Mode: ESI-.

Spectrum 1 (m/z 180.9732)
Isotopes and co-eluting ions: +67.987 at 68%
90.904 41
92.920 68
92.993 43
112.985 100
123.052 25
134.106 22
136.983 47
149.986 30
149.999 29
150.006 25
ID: Likely inorganic or metal-containing ion. Observed at 2.4 min. Energy setting: 35.

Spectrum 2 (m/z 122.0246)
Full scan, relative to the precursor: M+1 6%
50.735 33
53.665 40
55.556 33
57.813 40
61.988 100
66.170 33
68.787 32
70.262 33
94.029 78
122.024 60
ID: Tentative composition C6H4NO2-. Much of the strong signal is not assigned to this ion. Observed at 2.4 min. Energy setting: 35.

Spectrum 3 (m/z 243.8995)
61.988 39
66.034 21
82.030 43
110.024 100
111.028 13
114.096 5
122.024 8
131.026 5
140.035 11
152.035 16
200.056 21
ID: Likely inorganic or metal-containing ion. This scan alone may not settle the call. The spectrum may be mixed. Observed at 2.4 min. Energy setting: 35.

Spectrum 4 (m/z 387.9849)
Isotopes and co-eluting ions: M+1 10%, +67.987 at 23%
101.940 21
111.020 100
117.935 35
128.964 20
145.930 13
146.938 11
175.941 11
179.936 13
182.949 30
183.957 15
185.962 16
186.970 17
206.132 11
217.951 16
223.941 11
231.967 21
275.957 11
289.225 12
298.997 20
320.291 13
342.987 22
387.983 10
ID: Likely inorganic or metal-containing ion. Observed at 2.5 min. Energy setting: 35.

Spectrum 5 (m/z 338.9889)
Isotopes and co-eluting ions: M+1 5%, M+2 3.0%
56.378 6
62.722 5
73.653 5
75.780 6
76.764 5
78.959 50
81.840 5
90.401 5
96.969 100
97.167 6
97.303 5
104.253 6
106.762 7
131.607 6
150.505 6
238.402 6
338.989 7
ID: C6H13O12P2-; most likely C6H14O12P2 as [M-H]-. No structure assigned. Likely class: Organooxygen compounds. Observed at 2.5 min. Energy setting: 35.
Possible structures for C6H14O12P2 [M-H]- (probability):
- 1,6-di-O-phosphono-fructose, O=C(COP(=O)(O)O)C(O)C(O)C(O)COP(=O)(O)O, p=0.14
- Fosfructose, O=P(O)(O)OCC1OC(O)(COP(=O)(O)O)C(O)C1O, p=0.13
- Fructose 2,6-bisphosphate, O=P(O)(O)OCC1OC(CO)(OP(=O)(O)O)C(O)C1O, p=0.09
- Glucose-1,6-diphosphate, O=P(O)(O)OCC1OC(OP(=O)(O)O)C(O)C(O)C1O, p=0.08
- Inositol 3,4-bisphosphate, O=P(O)(O)OC1C(O)C(O)C(O)C(O)C1OP(=O)(O)O, p=0.04
- not listed, p=0.52
Assigned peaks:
- m/z 338.989 precursor
- m/z 96.969 H2O4P-
- m/z 78.959 O3P-

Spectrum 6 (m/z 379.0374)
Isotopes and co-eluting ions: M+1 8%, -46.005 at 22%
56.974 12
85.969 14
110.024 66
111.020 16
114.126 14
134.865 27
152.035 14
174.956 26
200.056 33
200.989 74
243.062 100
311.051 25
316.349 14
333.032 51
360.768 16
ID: Mass differences fit CH2O2 to 333.032. Ranked ion formulas (unconfirmed): C10H11N4O12- 0.14. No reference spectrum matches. Observed at 2.5 min. Energy setting: 35.

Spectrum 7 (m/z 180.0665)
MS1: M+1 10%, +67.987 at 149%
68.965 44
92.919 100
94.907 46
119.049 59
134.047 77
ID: Tentative composition C9H10NO3-. Much of the strong signal is not assigned to this ion. Observed at 2.5 min. Energy setting: 35.

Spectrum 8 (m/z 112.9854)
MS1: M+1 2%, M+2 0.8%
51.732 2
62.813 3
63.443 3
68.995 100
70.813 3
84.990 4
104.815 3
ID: Likely Trifluoroacetic acid, O=C(O)C(F)(F)F (C2HF3O2, [M-H]-). Observed at 2.5 min. Energy setting: 35.
Possible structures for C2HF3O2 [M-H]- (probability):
- Trifluoroacetic acid, O=C(O)C(F)(F)F, p=0.81
- not listed, p=0.19
Assigned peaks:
- m/z 68.995 CF3- loss of CO2

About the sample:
Sample origin: Vibrio cholerae
Instrument: Thermo Fusion Orbitrap
Run details: strain: N16961 background; method: rp neg; material: bacterial cells; factor: mutanat; sample source: Bacterial origin
Project: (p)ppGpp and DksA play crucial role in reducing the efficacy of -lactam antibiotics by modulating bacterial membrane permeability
